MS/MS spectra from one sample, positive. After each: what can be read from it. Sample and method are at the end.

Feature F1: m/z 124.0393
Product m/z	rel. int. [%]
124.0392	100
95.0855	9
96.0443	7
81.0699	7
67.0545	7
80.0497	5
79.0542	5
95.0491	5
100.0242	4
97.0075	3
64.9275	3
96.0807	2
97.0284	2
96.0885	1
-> Ion C6H6NO2+, likely [M+H]+ of C6H5NO2; structure open. tR 1.4 min.

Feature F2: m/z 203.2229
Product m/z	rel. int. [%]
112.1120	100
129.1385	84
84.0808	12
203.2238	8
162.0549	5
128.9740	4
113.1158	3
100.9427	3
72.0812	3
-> Best ion formula, uncertain: C10H27N4+. This spectrum alone may not be enough to confirm it. Some main peaks are unassigned, so the spectrum may be mixed. tR 1.5 min.

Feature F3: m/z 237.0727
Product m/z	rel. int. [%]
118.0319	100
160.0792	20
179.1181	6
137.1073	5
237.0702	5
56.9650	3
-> Best ion formula, uncertain: C10H14NaO5+. This ion alone may not settle the call. Some main peaks are unassigned, so the spectrum may be mixed. tR 1.6 min.

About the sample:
Organism or sample type: Mus musculus
Mass spectrometer: Q Exactive
Study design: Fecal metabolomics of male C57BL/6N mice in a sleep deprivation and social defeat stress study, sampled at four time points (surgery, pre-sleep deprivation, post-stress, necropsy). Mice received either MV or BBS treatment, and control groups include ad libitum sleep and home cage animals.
Sleep: ad libitum
Strain: C57BL/6N
Treatment: BBS (control)
Latitude and longitude as deposited: 42.06 N, 87.67 W
Time: surgery
Extract: methanol-water (1:1)
Material: stool
Method: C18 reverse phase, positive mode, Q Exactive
Project: ONR Primary - Stool
Accession: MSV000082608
